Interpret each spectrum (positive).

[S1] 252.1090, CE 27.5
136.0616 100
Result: Tentatively Deoxyadenosine, Nc1ncnc2c1ncn2C1CC(O)C(CO)O1 (C10H13N5O3, [M+H]+).
Peaks:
136.0616 = C5H6N5+
Structure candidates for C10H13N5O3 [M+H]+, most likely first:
Deoxyadenosine, Nc1ncnc2c1ncn2C1CC(O)C(CO)O1 56%
5'-deoxyadenosine, CC1OC(n2cnc3c(N)ncnc32)C(O)C1O 5%
other 39%

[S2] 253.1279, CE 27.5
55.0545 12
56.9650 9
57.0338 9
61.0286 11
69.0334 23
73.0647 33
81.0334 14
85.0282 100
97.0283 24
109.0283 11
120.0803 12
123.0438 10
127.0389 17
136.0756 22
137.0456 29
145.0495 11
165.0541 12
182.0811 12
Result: Ranked ion formulas (unconfirmed): C10H21O7+ (71% of fragment height). Losses from the precursor: C6H12O6 to 73.0647. Small ions: 137.0456 C5H5N4O+, 136.0756 C8H10NO+, 120.0803 C8H10N+, 73.0647 C4H9O+, 61.0286 C2H5O2+, 57.0338 C3H5O+, 55.0545 C4H7+. Often a marker: 136.0756 (tyrosine immonium); isomers are possible.

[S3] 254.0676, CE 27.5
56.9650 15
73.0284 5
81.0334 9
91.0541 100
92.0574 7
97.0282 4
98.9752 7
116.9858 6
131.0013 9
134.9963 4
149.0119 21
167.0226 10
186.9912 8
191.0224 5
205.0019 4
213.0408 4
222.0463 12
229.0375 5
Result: Small ions: 91.0541 C7H7+, 81.0334 C5H5O+. Often a marker: 91.0541 (benzyl or tropylium); isomers are possible.

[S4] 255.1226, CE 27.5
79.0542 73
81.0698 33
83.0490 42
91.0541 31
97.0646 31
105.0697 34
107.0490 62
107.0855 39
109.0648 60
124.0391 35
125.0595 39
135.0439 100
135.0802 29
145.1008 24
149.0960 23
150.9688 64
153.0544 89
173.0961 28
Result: Ion C13H19O5+, likely [M+H]+ of C13H18O5; structure open.
Peaks:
173.0961 = C12H13O+ (loss of CH6O4)
153.0544 = C8H9O3+
149.0960 = C10H13O+
145.1008 = C11H13+
135.0802 = C9H11O+
135.0439 = C8H7O2+
125.0595 = C7H9O2+
109.0648 = C7H9O+
107.0855 = C8H11+
107.0490 = C7H7O+
105.0697 = C8H9+
97.0646 = C6H9O+
91.0541 = C7H7+
83.0490 = C5H7O+
81.0698 = C6H9+
79.0542 = C6H7+

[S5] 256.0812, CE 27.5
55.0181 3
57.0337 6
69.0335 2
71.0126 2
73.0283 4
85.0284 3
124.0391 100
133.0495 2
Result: Likely ribosylnicotinic acid, O=C([O-])c1ccc[n+](C2OC(CO)C(O)C2O)c1 (C11H14NO6, [M]+). Likely class: Organooxygen compounds.
Peaks:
124.0391 = C6H6NO2+
73.0283 = C3H5O2+
57.0337 = C3H5O+
Structure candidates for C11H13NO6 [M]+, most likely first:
ribosylnicotinic acid, O=C([O-])c1ccc[n+](C2OC(CO)C(O)C2O)c1 83%
other 17%

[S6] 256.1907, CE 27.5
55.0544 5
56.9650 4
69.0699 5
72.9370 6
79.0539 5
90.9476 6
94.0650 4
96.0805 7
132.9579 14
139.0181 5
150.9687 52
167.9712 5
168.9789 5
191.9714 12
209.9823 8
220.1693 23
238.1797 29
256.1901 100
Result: Tentative composition C14H26NO3+.

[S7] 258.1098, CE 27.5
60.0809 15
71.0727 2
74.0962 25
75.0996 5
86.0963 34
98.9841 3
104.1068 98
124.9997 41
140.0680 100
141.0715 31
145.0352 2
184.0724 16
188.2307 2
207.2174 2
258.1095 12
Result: Composition C8H21NO6P+; not identified further. Likely class: Glycerophospholipids.
Peaks:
258.1095 = C8H21NO6P+ (precursor)
184.0724 = C5H15NO4P+ (loss of C3H6O2)
124.9997 = C2H6O4P+
104.1068 = C5H14NO+
86.0963 = C5H12N+
74.0962 = C4H12N+
60.0809 = C3H10N+

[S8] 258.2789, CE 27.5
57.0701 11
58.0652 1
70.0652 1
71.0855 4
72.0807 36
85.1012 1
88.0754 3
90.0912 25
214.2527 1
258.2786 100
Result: Tentatively dodecyl-(2-hydroxyethyl)-dimethylazanium, CCCCCCCCCCCC[N+](C)(C)CCO or a related isomer (C16H36NO, [M]+). Likely class: Organonitrogen compounds.
Peaks:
258.2786 = C16H36NO+ (precursor)
90.0912 = C4H12NO+
88.0754 = C4H10NO+
72.0807 = C4H10N+
71.0855 = C5H11+
57.0701 = C4H9+
Structure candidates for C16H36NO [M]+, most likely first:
dodecyl-(2-hydroxyethyl)-dimethylazanium, CCCCCCCCCCCC[N+](C)(C)CCO 68%
other 32%

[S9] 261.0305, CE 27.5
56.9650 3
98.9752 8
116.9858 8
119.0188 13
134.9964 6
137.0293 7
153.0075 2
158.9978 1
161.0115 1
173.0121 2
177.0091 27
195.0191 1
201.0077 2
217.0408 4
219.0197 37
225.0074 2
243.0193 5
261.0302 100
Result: Losses from the precursor: H2O to 243.0193, C2H2O to 219.0197, CO2 to 217.0408.

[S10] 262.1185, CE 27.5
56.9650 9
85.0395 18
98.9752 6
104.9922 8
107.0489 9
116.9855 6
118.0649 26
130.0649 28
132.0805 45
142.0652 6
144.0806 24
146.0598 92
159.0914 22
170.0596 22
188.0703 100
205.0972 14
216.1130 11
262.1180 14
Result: Tentatively Glycyl-tryptophan, NCC(=O)NC(Cc1c[nH]c2ccccc12)C(=O)O or a related isomer (C13H15N3O3, [M+H]+). Likely class: Carboxylic acids and derivatives.
Peaks:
262.1180 = C13H16N3O3+ (precursor)
216.1130 = C12H14N3O+ (loss of CH2O2)
205.0972 = C11H13N2O2+ (loss of C2H3NO)
188.0703 = C11H10NO2+ (loss of C2H6N2O)
170.0596 = C11H8NO+ (loss of C2H8N2O2)
159.0914 = C10H11N2+
146.0598 = C9H8NO+
144.0806 = C10H10N+
142.0652 = C10H8N+
132.0805 = C9H10N+
130.0649 = C9H8N+
118.0649 = C8H8N+
107.0489 = C7H7O+
85.0395 = C3H5N2O+
Structure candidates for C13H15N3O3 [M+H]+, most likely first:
Glycyl-tryptophan, NCC(=O)NC(Cc1c[nH]c2ccccc12)C(=O)O 64%
other 36%

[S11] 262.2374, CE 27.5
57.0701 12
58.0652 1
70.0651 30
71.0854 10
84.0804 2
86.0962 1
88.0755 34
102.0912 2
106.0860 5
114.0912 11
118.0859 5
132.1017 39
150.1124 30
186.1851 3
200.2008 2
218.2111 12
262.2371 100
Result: Tentatively tris(2-hydroxyethyl)-octylazanium, CCCCCCCC[N+](CCO)(CCO)CCO (C14H32NO3, [M]+). Likely class: Organonitrogen compounds.
Peaks:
262.2371 = C14H32NO3+ (precursor)
218.2111 = C12H28NO2+ (loss of C2H4O)
200.2008 = C12H26NO+ (loss of C2H6O2)
186.1851 = C11H24NO+ (loss of C3H8O2)
150.1124 = C6H16NO3+
132.1017 = C6H14NO2+
118.0859 = C5H12NO2+
114.0912 = C6H12NO+
106.0860 = C4H12NO2+
102.0912 = C5H12NO+
88.0755 = C4H10NO+
84.0804 = C5H10N+
71.0854 = C5H11+
70.0651 = C4H8N+
57.0701 = C4H9+
Structure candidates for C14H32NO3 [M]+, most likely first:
tris(2-hydroxyethyl)-octylazanium, CCCCCCCC[N+](CCO)(CCO)CCO 68%
other 32%

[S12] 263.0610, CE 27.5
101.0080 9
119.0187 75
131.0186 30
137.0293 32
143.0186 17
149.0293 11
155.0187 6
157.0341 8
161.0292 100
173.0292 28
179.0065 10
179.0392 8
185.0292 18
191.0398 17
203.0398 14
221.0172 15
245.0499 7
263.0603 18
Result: Losses from the precursor: C2H4O2 to 203.0398, C5H8O4 to 131.0186.

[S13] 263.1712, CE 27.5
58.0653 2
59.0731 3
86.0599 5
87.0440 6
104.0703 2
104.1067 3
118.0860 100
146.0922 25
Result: Ranked ion formulas (unconfirmed): C10H23N4O4+ (100% of fragment height). Top candidate: [M+H]+ of C10H22N4O4. Under C10H23N4O4+: assigned ions: 146.0922 C5H12N3O2+, 118.0860 C5H12NO2+, 87.0440 C4H7O2+, 86.0599 C4H8NO+.

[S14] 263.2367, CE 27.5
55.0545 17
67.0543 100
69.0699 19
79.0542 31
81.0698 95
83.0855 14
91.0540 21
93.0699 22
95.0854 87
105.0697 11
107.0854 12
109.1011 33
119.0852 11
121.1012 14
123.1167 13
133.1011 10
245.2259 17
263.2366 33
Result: Composition C18H31O+; not identified further. Likely class: Fatty Acyls.
Peaks:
263.2366 = C18H31O+ (precursor)
245.2259 = C18H29+ (loss of H2O)
133.1011 = C10H13+
123.1167 = C9H15+
121.1012 = C9H13+
119.0852 = C9H11+
109.1011 = C8H13+
107.0854 = C8H11+
105.0697 = C8H9+
95.0854 = C7H11+
93.0699 = C7H9+
91.0540 = C7H7+
83.0855 = C6H11+
81.0698 = C6H9+
79.0542 = C6H7+
69.0699 = C5H9+
67.0543 = C5H7+
55.0545 = C4H7+

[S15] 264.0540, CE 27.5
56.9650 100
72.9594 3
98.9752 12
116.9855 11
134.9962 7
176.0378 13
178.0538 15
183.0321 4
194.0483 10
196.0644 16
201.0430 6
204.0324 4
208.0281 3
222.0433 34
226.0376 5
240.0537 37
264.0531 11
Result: Probably not a sample metabolite as such: calcium adduct ion, CaC11H14NO4+.

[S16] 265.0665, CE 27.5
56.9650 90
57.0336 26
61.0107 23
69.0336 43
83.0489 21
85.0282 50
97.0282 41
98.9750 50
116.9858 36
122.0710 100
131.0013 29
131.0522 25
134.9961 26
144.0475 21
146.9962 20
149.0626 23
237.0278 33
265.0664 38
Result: Tentative composition C8H13N2O8+. Some main peaks are unassigned, so the spectrum may be mixed.

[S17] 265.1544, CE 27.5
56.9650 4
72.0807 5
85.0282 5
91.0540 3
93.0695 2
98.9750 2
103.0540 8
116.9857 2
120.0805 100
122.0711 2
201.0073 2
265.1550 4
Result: Likely Phenylalanylvaline, CC(C)C(NC(=O)C(N)Cc1ccccc1)C(=O)O or a close isomer (C14H20N2O3, [M+H]+). Likely class: Carboxylic acids and derivatives.
Peaks:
265.1550 = C14H21N2O3+ (precursor)
120.0805 = C8H10N+
103.0540 = C8H7+
85.0282 = C4H5O2+
72.0807 = C4H10N+
Structure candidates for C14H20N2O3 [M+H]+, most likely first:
Phenylalanylvaline, CC(C)C(NC(=O)C(N)Cc1ccccc1)C(=O)O 77%
other 23%

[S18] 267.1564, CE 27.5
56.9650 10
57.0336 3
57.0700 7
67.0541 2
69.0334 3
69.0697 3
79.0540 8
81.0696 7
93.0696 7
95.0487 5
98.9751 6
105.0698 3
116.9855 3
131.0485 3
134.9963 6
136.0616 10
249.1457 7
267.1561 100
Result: Losses from the precursor: H2O to 249.1457. Small ions: 136.0616 C5H6N5+, 81.0696 C6H9+, 69.0697 C5H9+, 69.0334 C4H5O+, 67.0541 C5H7+, 57.0700 C4H9+, 57.0336 C3H5O+. Often a marker: 136.0616 (protonated adenine); isomers are possible.

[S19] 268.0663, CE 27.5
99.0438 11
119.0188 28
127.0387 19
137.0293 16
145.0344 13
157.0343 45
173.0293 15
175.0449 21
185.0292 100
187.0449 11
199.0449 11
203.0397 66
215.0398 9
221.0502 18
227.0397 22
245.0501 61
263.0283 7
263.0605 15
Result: Unassigned.

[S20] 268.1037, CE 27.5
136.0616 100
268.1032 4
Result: Ion C10H14N5O4+, likely [M+H]+ of C10H13N5O4; structure open.
Peaks:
268.1032 = C10H14N5O4+ (precursor)
136.0616 = C5H6N5+
Structure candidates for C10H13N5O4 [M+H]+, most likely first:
2-(hydroxymethyl)-5-(2-imino-1H-purin-9-yl)oxolane-3,4-diol, N=c1nc2c(c[nH]1)ncn2C1OC(CO)C(O)C1O 15%
Adenosine, Nc1ncnc2c1ncn2C1OC(CO)C(O)C1O 6%
other 79%

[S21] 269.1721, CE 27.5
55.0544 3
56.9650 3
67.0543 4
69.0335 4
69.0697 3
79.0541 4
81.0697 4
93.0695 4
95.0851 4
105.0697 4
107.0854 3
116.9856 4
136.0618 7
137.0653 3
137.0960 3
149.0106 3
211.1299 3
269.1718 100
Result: Ranked ion formulas (unconfirmed): C11H21N6O2+ (80% of fragment height). Small ions: 136.0618 C5H6N5+, 69.0697 C5H9+, 69.0335 C4H5O+, 67.0543 C5H7+, 55.0544 C4H7+. Often a marker: 136.0618 (protonated adenine); isomers are possible.

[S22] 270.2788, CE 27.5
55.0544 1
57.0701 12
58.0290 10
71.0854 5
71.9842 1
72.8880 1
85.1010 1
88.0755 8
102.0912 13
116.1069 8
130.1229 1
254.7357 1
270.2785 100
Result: Tentatively Heptadecanamide, CCCCCCCCCCCCCCCCC(N)=O or a related isomer (C17H35NO, [M+H]+). Likely class: Fatty Acyls.
Peaks:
270.2785 = C17H36NO+ (precursor)
130.1229 = C7H16NO+
116.1069 = C6H14NO+
102.0912 = C5H12NO+
88.0755 = C4H10NO+
85.1010 = C6H13+
71.0854 = C5H11+
58.0290 = C2H4NO+
57.0701 = C4H9+
55.0544 = C4H7+
Structure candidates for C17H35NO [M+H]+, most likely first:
Heptadecanamide, CCCCCCCCCCCCCCCCC(N)=O 55%
other 45%

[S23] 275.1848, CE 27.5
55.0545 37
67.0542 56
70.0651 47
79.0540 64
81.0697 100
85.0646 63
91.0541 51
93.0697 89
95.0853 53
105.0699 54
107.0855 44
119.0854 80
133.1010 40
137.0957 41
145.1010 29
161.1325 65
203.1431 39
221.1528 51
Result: Losses from the precursor: 3 H2O to 221.1528. Small ions: 161.1325 C12H17+, 95.0853 C7H11+, 85.0646 C5H9O+, 81.0697 C6H9+, 70.0651 C4H8N+, 67.0542 C5H7+, 55.0545 C4H7+. Often a marker: 70.0651 (proline immonium); isomers are possible.

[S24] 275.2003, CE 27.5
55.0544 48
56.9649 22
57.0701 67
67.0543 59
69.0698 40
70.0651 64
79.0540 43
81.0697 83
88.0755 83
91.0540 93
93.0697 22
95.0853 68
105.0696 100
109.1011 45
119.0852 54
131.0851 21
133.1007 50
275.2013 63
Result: Small ions: 133.1007 C10H13+, 131.0851 C10H11+, 119.0852 C9H11+, 109.1011 C8H13+, 105.0696 C8H9+, 95.0853 C7H11+, 93.0697 C7H9+, 91.0540 C7H7+, 81.0697 C6H9+, 79.0540 C6H7+, 70.0651 C4H8N+, 69.0698 C5H9+, 67.0543 C5H7+, 57.0701 C4H9+, 55.0544 C4H7+. Often a marker: 91.0540 (benzyl or tropylium), 70.0651 (proline immonium); isomers are possible.

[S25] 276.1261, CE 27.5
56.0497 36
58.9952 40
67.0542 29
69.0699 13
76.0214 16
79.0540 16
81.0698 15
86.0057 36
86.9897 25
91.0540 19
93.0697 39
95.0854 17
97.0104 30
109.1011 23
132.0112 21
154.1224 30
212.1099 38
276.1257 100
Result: Tentatively 2-(7-carboxyheptyl)-1,3-thiazolidine-4-carboxylic acid, O=C(O)CCCCCCCC1NC(C(=O)O)CS1 (C12H21NO4S, [M+H]+). Likely class: Carboxylic acids and derivatives.
Peaks:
276.1257 = C12H22NO4S+ (precursor)
212.1099 = C11H18NOS+ (loss of CH2O2 + H2O)
154.1224 = C9H16NO+
132.0112 = C4H6NO2S+
109.1011 = C8H13+
97.0104 = C5H5S+
95.0854 = C7H11+
93.0697 = C7H9+
91.0540 = C7H7+
86.9897 = C3H3OS+
86.0057 = C3H4NS+
81.0698 = C6H9+
79.0540 = C6H7+
76.0214 = C2H6NS+
69.0699 = C5H9+
67.0542 = C5H7+
58.9952 = C2H3S+
56.0497 = C3H6N+
Structure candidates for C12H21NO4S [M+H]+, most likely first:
2-(7-carboxyheptyl)-1,3-thiazolidine-4-carboxylic acid, O=C(O)CCCCCCCC1NC(C(=O)O)CS1 66%
other 34%

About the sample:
Study organism: Triticum aestivum
Instrument: Q Exactive
Title: Reference metabolome of Triticum aestivum, several tissues, redundant spectra removed
